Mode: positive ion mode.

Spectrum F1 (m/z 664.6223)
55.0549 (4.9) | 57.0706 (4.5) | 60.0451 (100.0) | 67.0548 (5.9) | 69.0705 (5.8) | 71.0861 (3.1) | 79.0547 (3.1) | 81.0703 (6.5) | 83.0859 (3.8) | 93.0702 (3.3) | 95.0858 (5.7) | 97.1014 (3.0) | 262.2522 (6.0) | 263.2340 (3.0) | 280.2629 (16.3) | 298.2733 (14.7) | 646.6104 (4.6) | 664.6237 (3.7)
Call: A weak lead: Cer 42:2;O3, C42H81NO4, [M+H]+. Observed at 4.2 min.
Assigned peaks: 55.0549: C4H7+ | 57.0706: C4H9+ | 60.0451: C2H6NO+ | 67.0548: C5H7+ | 69.0705: C5H9+ | 81.0703: C6H9+ | 95.0858: C7H11+ | 262.2522: C18H32N+ | 280.2629: C18H34NO+ | 298.2733: C18H36NO2+ | 664.6237: C42H82NO4+ (precursor)

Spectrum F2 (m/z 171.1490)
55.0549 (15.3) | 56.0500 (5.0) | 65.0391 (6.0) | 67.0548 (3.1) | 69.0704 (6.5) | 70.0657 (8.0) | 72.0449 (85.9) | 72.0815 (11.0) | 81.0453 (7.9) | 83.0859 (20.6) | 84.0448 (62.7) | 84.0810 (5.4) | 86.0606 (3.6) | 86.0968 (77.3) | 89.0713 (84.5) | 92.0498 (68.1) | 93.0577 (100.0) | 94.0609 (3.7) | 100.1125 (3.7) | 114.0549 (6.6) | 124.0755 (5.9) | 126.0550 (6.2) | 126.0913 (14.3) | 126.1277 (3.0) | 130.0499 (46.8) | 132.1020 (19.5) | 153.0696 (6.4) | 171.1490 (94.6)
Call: Ion C9H19N2O+, likely [M+H]+ of C9H18N2O; structure open. Observed at 4.2 min.
Ranked candidates for C9H18N2O [M+H]+: 3-Cyclohexyl-1,1-dimethylurea, CN(C)C(=O)NC1CCCCC1 35% | something else 65%
Assigned peaks: 55.0549: C4H7+ | 56.0500: C3H6N+ | 65.0391: C5H5+ | 69.0704: C5H9+ | 70.0657: C4H8N+ | 72.0449: C3H6NO+ (C6H13N lost) | 72.0815: C4H10N+ (C5H9NO lost) | 81.0453: C4H5N2+ (C5H14O lost) | 83.0859: C6H11+ (C3H8N2O lost) | 84.0448: C4H6NO+ (C5H13N lost) | 84.0810: C5H10N+ (C4H9NO lost) | 86.0968: C5H12N+ (C4H7NO lost) | 89.0713: C3H9N2O+ (C6H10 lost) | 92.0498: C6H6N+ (C3H13NO lost) | 93.0577: C6H7N+• | 126.0913: C7H12NO+ (C2H7N lost) | 171.1490: C9H19N2O+ (precursor)

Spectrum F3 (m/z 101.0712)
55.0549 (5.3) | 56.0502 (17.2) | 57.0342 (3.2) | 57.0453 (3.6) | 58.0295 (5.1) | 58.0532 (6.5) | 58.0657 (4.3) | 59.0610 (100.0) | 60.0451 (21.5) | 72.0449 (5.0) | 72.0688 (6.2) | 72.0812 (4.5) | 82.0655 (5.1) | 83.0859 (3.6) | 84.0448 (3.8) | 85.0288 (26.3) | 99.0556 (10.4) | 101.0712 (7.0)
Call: Ion C4H9N2O+, likely [M+H]+ of C4H8N2O; structure open. Observed at 4.2 min.
Assigned peaks: 56.0502: C3H6N+ (CH3NO lost) | 58.0295: C2H4NO+ (C2H5N lost) | 58.0657: C3H8N+ (HNCO lost) | 59.0610: C2H7N2+ (C2H2O lost) | 60.0451: C2H6NO+ (C2H3N lost) | 72.0449: C3H6NO+ (CH3N lost) | 101.0712: C4H9N2O+ (precursor)

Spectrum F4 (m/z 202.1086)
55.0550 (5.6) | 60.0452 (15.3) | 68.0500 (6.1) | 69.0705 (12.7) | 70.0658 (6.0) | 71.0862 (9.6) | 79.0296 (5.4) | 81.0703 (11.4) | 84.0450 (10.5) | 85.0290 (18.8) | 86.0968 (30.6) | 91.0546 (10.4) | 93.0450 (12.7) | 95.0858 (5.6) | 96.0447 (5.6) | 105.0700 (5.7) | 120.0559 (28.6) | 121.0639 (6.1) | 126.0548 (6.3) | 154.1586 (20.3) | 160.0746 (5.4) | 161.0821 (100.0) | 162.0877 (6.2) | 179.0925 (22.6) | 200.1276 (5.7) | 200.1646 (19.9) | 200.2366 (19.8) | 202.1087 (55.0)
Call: The ion is C10H12N5+. A better scan would help confirm this. Observed at 4.2 min.
Assigned peaks: 55.0550: C4H7+ | 68.0500: C4H6N+ | 69.0705: C5H9+ | 70.0658: C4H8N+ | 79.0296: C4H3N2+ | 81.0703: C6H9+ | 91.0546: C7H7+ | 93.0450: C5H5N2+ | 120.0559: C6H6N3+ (C4H6N2 lost) | 161.0821: C8H9N4+ (C2H3N lost) | 202.1087: C10H12N5+ (precursor)

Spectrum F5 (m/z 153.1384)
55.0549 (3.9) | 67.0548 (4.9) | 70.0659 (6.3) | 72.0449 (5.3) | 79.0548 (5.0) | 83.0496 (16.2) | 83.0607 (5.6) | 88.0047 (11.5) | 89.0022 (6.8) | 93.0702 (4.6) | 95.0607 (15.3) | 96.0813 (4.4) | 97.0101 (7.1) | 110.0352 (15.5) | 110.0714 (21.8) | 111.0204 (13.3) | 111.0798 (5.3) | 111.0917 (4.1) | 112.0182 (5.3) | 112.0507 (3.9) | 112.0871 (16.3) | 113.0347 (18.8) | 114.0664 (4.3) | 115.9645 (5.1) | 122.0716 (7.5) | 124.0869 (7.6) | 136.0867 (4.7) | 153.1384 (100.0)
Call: Tentative composition C9H17N2+. A better scan would help confirm this. Observed at 4.2 min.

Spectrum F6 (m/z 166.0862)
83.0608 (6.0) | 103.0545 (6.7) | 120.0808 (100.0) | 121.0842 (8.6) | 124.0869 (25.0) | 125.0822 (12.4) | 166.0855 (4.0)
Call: [M+H]+ of C9H11NO2, probably Phenylalanine, NC(Cc1ccccc1)C(=O)O. Class: Carboxylic acids and derivatives. Observed at 4.3 min.
Ranked candidates for C9H11NO2 [M+H]+: Phenylalanine, NC(Cc1ccccc1)C(=O)O 90% | something else 10%
Assigned peaks: 103.0545: C8H7+ (CH5NO2 lost) | 120.0808: C8H10N+ phenylalanine immonium | 166.0855: C9H12NO2+ (precursor)

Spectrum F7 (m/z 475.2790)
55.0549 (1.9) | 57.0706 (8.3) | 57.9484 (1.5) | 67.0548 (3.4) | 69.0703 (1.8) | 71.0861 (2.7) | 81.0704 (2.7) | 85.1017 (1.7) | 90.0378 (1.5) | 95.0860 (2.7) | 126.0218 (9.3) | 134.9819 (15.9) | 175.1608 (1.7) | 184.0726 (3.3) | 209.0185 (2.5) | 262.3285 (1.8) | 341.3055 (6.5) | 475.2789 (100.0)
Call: Likely CCCCCCCCCCCCCCCCCC(=O)OCC(O)COP(=O)(O)OC or a close isomer (C22H45O7P, [M+Na]+). Class: Glycerophospholipids. Observed at 4.3 min.
Ranked candidates for C22H45O7P [M+Na]+: CCCCCCCCCCCCCCCCCC(=O)OCC(O)COP(=O)(O)OC 73% | something else 27%
Assigned peaks: 55.0549: C4H7+ | 57.0706: C4H9+ | 67.0548: C5H7+ | 69.0703: C5H9+ | 71.0861: C5H11+ | 81.0704: C6H9+ | 85.1017: C6H13+ | 95.0860: C7H11+ | 134.9819: CH5NaO4P+ | 184.0726: C9H12O4+• | 209.0185: C4H11NaO6P+ | 341.3055: C21H41O3+ | 475.2789: C22H45NaO7P+ (precursor)

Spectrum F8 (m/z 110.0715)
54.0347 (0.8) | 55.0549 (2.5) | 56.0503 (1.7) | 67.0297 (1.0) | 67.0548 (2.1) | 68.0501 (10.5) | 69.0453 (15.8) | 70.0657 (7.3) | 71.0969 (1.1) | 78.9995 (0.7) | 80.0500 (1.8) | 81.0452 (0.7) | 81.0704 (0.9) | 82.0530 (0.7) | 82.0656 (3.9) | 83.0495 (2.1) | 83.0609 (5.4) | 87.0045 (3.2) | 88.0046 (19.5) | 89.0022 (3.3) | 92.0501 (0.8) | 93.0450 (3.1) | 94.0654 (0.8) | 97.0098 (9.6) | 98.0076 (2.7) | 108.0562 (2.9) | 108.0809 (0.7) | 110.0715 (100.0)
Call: The ion is C5H8N3+. Observed at 4.4 min.

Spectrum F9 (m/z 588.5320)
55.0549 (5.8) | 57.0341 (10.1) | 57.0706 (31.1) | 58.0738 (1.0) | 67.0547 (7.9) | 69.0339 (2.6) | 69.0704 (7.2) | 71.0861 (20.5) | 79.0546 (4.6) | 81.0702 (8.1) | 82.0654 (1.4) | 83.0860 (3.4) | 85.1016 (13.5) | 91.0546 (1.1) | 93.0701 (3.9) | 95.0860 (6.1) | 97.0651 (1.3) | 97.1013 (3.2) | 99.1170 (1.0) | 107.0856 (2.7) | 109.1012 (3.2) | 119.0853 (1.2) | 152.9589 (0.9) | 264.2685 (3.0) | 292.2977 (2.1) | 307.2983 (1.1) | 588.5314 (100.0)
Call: A weak lead: Cer 36:1;O2, C36H71NO3, [M+Na]+. Observed at 4.4 min.
Assigned peaks: 55.0549: C4H7+ | 57.0341: C3H5O+ | 57.0706: C4H9+ | 67.0547: C5H7+ | 69.0339: C4H5O+ | 69.0704: C5H9+ | 71.0861: C5H11+ | 79.0546: C6H7+ | 81.0702: C6H9+ | 82.0654: C5H8N+ | 83.0860: C6H11+ | 85.1016: C6H13+ | 93.0701: C7H9+ | 95.0860: C7H11+ | 97.0651: C6H9O+ | 97.1013: C7H13+ | 107.0856: C8H11+ | 109.1012: C8H13+ | 264.2685: C18H34N+ | 292.2977: C18H39NNa+ | 588.5314: C36H71NNaO3+ (precursor)

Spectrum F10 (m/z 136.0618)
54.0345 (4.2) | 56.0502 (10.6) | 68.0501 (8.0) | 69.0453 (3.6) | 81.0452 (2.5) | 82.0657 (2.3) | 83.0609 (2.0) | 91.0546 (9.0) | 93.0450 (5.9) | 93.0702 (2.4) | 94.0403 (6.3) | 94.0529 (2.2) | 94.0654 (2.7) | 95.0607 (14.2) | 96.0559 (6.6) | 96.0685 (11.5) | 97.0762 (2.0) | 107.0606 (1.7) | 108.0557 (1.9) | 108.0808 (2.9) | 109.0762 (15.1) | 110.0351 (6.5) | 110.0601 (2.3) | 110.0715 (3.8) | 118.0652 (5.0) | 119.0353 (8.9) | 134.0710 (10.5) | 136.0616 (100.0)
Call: The ion is C5H6N5+. Observed at 4.4 min.

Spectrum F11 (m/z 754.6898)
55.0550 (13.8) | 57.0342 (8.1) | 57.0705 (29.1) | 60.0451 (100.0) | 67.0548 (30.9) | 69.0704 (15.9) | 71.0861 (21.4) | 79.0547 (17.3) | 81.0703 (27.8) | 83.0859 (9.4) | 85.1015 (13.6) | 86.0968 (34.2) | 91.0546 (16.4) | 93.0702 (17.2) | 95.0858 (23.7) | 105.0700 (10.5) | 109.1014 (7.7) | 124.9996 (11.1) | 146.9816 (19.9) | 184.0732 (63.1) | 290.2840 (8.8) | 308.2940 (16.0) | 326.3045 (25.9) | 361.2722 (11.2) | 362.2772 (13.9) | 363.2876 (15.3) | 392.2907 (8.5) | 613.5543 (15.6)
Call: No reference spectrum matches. Formula: undetermined. Fragments with one fitting formula: 109.1014 C8H13+, 105.0700 C8H9+, 95.0858 C7H11+, 93.0702 C7H9+, 91.0546 C7H7+, 86.0968 C5H12N+, 85.1015 C6H13+, 83.0859 C6H11+, 81.0703 C6H9+, 79.0547 C6H7+, 71.0861 C5H11+, 69.0704 C5H9+, 67.0548 C5H7+, 60.0451 C2H6NO+, 57.0705 C4H9+, 57.0342 C3H5O+, 55.0550 C4H7+. Possible markers: 91.0546 (benzyl or tropylium). Observed at 4.4 min.

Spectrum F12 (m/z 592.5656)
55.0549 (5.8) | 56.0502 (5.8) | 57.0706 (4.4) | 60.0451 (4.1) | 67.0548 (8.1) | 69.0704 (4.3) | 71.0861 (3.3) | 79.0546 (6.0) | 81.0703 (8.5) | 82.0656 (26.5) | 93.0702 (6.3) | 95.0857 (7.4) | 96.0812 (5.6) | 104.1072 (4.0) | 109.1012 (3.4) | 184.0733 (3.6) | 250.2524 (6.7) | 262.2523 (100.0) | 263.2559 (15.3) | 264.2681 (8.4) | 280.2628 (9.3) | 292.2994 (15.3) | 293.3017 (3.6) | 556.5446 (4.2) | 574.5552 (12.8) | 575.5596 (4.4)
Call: A weak lead: Cer 38:2;O2, C38H73NO3, [M+H]+. Observed at 4.4 min.
Assigned peaks: 55.0549: C4H7+ | 56.0502: C3H6N+ | 57.0706: C4H9+ | 60.0451: C2H6NO+ | 67.0548: C5H7+ | 69.0704: C5H9+ | 79.0546: C6H7+ | 81.0703: C6H9+ | 82.0656: C5H8N+ | 93.0702: C7H9+ | 95.0857: C7H11+ | 96.0812: C6H10N+ | 250.2524: C17H32N+ | 262.2523: C18H32N+ | 264.2681: C18H34N+ | 280.2628: C18H34NO+ | 292.2994: C20H38N+ | 556.5446: C38H70NO+ (2 H2O lost) | 574.5552: C38H72NO2+ (H2O lost)

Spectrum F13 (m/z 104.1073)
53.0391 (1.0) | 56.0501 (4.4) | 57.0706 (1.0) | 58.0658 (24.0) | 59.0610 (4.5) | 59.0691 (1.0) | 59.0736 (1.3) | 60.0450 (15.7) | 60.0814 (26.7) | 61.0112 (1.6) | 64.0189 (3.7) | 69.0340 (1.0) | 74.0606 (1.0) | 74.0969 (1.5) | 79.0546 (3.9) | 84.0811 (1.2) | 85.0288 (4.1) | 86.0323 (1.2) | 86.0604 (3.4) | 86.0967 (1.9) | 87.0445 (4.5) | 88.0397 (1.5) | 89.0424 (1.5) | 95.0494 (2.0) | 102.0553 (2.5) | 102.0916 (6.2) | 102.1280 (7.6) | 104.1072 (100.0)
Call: Tentative composition C5H14NO+. Possibly formed in the source. Observed at 4.5 min.
Assigned peaks: 56.0501: C3H6N+ (C2H8O lost) | 58.0658: C3H8N+ (C2H6O lost) | 60.0450: C2H6NO+ (C3H8 lost) | 60.0814: C3H10N+ (C2H4O lost) | 74.0969: C4H12N+ (CH2O lost) | 86.0967: C5H12N+ (H2O lost) | 104.1072: C5H14NO+ (precursor)

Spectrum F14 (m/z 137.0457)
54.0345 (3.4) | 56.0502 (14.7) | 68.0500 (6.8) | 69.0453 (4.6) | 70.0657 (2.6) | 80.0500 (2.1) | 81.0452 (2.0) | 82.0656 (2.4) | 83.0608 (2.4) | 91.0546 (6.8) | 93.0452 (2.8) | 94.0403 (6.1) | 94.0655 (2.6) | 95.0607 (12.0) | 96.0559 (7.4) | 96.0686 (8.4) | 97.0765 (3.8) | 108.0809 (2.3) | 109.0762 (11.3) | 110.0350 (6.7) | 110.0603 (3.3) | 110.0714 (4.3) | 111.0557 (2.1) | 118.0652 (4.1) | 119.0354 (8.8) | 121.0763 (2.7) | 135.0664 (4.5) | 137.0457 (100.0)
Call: Ion C5H5N4O+, likely [M+H]+ of C5H4N4O; structure open. Observed at 4.5 min.

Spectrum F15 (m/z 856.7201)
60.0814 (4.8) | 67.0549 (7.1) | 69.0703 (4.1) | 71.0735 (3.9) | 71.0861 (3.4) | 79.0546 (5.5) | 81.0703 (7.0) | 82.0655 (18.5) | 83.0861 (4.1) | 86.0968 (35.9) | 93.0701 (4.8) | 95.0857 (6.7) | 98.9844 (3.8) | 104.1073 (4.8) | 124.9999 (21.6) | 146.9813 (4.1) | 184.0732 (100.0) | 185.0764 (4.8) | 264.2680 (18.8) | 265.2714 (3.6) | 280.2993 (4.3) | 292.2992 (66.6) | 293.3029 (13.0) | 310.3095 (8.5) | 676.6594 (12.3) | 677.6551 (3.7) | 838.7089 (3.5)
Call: Tentative composition C49H99N3O6P+. Another ion of the same compound would help confirm this. Observed at 4.5 min.
Assigned peaks: 60.0814: C3H10N+ | 67.0549: C5H7+ | 69.0703: C5H9+ | 79.0546: C6H7+ | 81.0703: C6H9+ | 82.0655: C5H8N+ | 83.0861: C6H11+ | 86.0968: C5H12N+ | 93.0701: C7H9+ | 95.0857: C7H11+ | 104.1073: C5H14NO+ | 124.9999: C2H6O4P+ | 184.0732: C5H15NO4P+ | 264.2680: C18H34N+ | 280.2993: C19H38N+ | 292.2992: C20H38N+ | 310.3095: C20H40NO+ | 676.6594: C44H86NO3+

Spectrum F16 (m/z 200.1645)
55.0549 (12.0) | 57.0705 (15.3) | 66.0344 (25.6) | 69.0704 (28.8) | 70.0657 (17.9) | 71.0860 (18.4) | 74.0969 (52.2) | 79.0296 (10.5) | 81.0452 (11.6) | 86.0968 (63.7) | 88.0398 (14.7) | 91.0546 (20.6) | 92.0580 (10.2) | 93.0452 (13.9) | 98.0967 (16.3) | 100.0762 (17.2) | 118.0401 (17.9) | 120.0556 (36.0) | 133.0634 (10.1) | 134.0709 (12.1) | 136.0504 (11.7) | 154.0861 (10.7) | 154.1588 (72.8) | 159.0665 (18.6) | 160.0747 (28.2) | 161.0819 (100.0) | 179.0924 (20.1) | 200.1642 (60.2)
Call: Ion C11H22NO2+, likely [M+H]+ of C11H21NO2; structure open. Observed at 4.5 min.
Assigned peaks: 55.0549: C4H7+ | 57.0705: C4H9+ | 66.0344: C4H4N+ | 69.0704: C5H9+ | 70.0657: C4H8N+ | 71.0860: C5H11+ | 74.0969: C4H12N+ | 86.0968: C5H12N+ | 88.0398: C3H6NO2+ | 91.0546: C7H7+ | 98.0967: C6H12N+ | 100.0762: C5H10NO+ | 154.1588: C10H20N+ (CH2O2 lost) | 200.1642: C11H22NO2+ (precursor)

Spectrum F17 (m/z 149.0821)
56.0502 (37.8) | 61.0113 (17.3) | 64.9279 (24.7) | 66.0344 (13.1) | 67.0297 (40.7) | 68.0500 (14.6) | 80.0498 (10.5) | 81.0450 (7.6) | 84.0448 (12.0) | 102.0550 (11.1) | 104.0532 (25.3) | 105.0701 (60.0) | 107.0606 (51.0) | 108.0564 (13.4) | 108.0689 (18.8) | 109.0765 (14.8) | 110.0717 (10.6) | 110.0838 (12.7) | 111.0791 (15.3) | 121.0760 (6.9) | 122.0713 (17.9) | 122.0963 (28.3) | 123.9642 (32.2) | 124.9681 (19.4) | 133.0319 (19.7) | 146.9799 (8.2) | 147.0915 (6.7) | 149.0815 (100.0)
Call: Ion C7H9N4+, likely [M+H]+ of C7H8N4; structure open. Observed at 4.5 min.

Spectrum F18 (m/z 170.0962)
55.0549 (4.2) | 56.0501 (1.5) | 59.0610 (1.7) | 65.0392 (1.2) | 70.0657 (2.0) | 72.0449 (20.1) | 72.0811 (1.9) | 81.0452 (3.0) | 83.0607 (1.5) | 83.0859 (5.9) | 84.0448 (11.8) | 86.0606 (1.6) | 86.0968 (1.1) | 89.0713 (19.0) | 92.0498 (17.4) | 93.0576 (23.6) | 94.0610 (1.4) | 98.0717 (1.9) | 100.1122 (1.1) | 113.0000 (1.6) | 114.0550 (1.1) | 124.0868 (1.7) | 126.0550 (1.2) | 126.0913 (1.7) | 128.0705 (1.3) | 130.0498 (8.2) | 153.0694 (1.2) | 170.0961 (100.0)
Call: The ion is C12H12N+. Observed at 4.6 min.

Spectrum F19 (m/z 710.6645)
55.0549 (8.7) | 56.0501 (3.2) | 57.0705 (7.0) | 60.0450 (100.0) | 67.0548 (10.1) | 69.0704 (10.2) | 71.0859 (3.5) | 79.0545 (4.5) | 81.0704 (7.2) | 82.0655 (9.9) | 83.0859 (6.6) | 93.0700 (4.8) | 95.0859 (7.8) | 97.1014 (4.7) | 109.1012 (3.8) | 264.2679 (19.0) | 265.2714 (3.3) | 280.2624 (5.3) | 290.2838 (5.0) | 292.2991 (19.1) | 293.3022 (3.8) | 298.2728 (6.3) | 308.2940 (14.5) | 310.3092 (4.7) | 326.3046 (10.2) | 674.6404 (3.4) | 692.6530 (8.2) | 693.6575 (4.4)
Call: A weak lead: Cer 44:1;O4, C44H87NO5, [M+H]+. Observed at 4.6 min.
Assigned peaks: 55.0549: C4H7+ | 57.0705: C4H9+ | 60.0450: C2H6NO+ | 67.0548: C5H7+ | 69.0704: C5H9+ | 79.0545: C6H7+ | 81.0704: C6H9+ | 82.0655: C5H8N+ | 83.0859: C6H11+ | 93.0700: C7H9+ | 95.0859: C7H11+ | 97.1014: C7H13+ | 264.2679: C18H34N+ | 290.2838: C20H36N+ | 292.2991: C20H38N+ | 308.2940: C20H38NO+ | 326.3046: C20H40NO2+ | 692.6530: C44H86NO4+ (H2O lost)

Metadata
Organism or sample type: Mus musculus
Mass spectrometer: Q Exactive Plus
Preparation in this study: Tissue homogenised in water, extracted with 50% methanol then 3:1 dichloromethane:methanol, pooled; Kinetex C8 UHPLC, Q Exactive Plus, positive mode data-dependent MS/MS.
Run details: health: acute Chagas disease; treatment: infected, carnitine; time: 17 days after infection; material: oesophagus; strain: C3H/HeJ; method: C8 column, positive mode, Q Exactive Plus
Title: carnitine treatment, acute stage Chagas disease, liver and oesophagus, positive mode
